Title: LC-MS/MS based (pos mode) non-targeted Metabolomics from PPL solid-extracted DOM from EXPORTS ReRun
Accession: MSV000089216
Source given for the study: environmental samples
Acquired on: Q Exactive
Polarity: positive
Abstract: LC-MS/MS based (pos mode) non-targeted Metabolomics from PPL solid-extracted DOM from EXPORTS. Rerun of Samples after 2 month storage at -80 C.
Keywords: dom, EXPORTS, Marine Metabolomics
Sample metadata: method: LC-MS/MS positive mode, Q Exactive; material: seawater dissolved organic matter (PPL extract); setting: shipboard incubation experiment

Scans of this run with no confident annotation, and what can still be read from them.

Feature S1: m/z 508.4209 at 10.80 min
74.097[1.000] C4H12N+; 217.190[0.219]; 57.071[0.101] C4H9+; 217.165[0.081];
303.336[0.072]; 80.948[0.045]; 434.276[0.041]; 468.427[0.040];
151.910[0.031]
Annotation: Tentative composition C27H58NO7+. This ion alone may not settle the call. Confidence 0.63.

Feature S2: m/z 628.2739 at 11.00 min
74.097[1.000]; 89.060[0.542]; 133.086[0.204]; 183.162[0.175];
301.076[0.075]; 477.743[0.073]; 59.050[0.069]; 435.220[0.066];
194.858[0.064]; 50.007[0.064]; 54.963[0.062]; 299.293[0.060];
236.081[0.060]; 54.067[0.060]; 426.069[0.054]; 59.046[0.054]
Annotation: Low-mass fragments fit 89.060 C4H9O2+, 74.097 C4H12N+, 59.050 C3H7O+. Commonly read as 89.060 (polyethylene glycol unit), though other structures fit.

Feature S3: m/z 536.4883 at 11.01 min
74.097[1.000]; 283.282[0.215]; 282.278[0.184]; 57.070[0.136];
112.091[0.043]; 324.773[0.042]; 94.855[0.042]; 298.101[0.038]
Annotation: Low-mass fragments fit 74.097 C4H12N+, 57.070 C4H9+.
